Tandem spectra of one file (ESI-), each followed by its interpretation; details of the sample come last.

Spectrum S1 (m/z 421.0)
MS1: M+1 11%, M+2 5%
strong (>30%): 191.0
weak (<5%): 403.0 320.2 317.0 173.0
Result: Reads as inorganic or metal-containing ion. This scan alone may not settle the call. Retention 13.6 min. CE 35.

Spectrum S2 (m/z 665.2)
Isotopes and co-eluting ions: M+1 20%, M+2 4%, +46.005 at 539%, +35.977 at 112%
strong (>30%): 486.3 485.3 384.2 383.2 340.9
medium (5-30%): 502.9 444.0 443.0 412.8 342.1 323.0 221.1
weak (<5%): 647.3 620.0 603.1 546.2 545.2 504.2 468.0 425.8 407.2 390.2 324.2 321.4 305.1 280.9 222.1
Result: Best ion formula, uncertain: C24H41O21-. This scan alone may not settle the call. Retention 17.2 min. CE 35.

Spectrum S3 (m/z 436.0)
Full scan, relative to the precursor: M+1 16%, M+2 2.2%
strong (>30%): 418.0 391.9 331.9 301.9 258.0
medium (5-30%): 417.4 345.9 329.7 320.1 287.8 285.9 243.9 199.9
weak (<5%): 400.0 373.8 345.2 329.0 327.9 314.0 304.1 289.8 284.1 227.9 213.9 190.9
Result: Reads as inorganic or metal-containing ion. Retention 13.7 min. CE 35.

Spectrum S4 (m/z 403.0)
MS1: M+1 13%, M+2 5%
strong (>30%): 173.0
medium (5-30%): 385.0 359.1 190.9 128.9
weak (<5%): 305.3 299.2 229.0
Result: Reads as inorganic or metal-containing ion. Retention 13.6 min. CE 35.

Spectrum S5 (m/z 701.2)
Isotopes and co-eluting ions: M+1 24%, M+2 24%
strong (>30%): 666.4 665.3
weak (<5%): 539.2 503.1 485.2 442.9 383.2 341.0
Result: Best ion formula, uncertain: C24H42ClO21-. Another ion of the same compound would help confirm this. Retention 17.2 min. CE 35.

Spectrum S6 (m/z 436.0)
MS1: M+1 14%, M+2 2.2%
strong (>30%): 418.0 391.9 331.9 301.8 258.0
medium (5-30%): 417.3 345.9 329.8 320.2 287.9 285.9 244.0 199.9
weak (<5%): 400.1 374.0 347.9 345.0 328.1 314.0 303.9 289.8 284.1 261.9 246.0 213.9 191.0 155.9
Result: Reads as inorganic or metal-containing ion. Retention 13.7 min. CE 35.

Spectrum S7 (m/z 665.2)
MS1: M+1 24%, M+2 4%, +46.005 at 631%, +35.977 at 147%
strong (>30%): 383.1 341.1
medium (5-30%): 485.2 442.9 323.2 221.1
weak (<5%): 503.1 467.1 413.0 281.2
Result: Best ion formula, uncertain: C24H41O21-. This scan alone may not settle the call. Retention 17.1 min. CE 35.

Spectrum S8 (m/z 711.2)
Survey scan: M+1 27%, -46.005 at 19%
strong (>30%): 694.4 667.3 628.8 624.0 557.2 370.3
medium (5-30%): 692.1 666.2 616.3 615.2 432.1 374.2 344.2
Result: Best ion formula, uncertain: C25H43O23-. Another ion of the same compound would help confirm this. Retention 17.2 min. CE 35.

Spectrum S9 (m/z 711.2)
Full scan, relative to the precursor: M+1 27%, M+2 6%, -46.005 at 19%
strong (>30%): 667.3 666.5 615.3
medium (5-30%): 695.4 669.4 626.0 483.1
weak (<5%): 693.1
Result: Best ion formula, uncertain: C25H43O23-. Another ion of the same compound would help confirm this. Retention 17.3 min. CE 35.

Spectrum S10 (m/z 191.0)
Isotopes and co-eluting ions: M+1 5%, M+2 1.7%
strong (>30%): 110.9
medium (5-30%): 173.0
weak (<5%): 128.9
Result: Reads as inorganic or metal-containing ion. This scan alone may not settle the call. Retention 13.8 min. CE 35.

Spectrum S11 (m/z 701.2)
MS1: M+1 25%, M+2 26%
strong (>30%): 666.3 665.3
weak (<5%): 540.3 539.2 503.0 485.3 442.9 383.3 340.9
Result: Best ion formula, uncertain: C24H42ClO21-. Another ion of the same compound would help confirm this. Retention 17.3 min. CE 35.

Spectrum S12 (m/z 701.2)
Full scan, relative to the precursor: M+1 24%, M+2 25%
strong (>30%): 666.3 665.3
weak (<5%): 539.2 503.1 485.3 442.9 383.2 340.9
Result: Best ion formula, uncertain: C24H42ClO21-. Another ion of the same compound would help confirm this. Retention 17.3 min. CE 35.

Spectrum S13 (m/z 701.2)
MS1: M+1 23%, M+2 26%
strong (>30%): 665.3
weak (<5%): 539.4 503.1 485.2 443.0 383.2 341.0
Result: Best ion formula, uncertain: C24H42ClO21-. Another ion of the same compound would help confirm this. Retention 17.4 min. CE 35.

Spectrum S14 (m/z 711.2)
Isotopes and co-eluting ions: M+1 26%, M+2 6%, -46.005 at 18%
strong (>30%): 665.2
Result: Best ion formula, uncertain: C25H43O23-. Another ion of the same compound would help confirm this. Retention 17.3 min. CE 35.

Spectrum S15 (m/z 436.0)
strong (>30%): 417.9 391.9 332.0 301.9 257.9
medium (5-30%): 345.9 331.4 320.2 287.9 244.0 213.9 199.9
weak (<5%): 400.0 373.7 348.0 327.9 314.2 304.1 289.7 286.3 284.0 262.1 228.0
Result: Reads as inorganic or metal-containing ion. Retention 13.6 min. CE 35.

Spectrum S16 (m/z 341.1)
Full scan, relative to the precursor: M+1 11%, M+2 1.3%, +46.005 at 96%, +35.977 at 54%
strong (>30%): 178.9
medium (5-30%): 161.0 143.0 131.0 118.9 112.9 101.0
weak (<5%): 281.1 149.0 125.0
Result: Best ion formula, uncertain: C12H21O11-. Retention 15.4 min. CE 35.

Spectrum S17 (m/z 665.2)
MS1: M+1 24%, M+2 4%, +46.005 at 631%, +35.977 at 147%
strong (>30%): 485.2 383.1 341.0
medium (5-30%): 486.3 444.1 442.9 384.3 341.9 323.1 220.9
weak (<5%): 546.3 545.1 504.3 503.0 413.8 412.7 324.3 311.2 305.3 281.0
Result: Best ion formula, uncertain: C24H41O21-. This scan alone may not settle the call. Retention 17.2 min. CE 35.

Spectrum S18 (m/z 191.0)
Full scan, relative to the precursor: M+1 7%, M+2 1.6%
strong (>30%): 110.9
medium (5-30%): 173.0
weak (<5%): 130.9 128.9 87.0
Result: Reads as inorganic or metal-containing ion. This scan alone may not settle the call. Retention 13.8 min. CE 35.

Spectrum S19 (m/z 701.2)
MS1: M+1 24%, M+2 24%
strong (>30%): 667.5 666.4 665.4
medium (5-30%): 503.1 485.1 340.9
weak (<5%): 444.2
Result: Best ion formula, uncertain: C24H42ClO21-. Another ion of the same compound would help confirm this. Retention 17.2 min. CE 35.

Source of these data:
Listed for the study as a whole: food metagenome, blank sample
Instrument: LTQ-FT (Thermo Fisher Scientific)
Sample metadata: organism: food metagenome; food: Tofu
Project: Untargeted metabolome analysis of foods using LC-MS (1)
